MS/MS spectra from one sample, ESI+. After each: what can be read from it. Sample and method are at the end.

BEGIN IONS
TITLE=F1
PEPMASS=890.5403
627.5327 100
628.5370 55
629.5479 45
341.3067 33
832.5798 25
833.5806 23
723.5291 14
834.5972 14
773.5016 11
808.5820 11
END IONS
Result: No formula scored well. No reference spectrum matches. Elutes at 9.5 min.

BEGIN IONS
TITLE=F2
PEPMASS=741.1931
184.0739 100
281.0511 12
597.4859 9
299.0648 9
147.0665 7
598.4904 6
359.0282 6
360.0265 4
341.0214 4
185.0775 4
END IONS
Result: Reads as siloxane background ion. This scan alone may not settle the call. Elutes at 10.0 min.

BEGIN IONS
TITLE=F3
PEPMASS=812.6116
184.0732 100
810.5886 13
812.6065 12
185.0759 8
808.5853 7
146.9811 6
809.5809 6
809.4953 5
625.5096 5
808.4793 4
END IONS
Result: Ion formula probably C46H87NO8P+. Elutes at 10.8 min.

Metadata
Source: Homo sapiens
Acquired on: maXis
Preparation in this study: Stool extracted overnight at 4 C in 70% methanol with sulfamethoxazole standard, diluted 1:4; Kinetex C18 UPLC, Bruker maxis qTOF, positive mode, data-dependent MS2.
Clinical group: inflammatory bowel disease
Material: blood serum
Data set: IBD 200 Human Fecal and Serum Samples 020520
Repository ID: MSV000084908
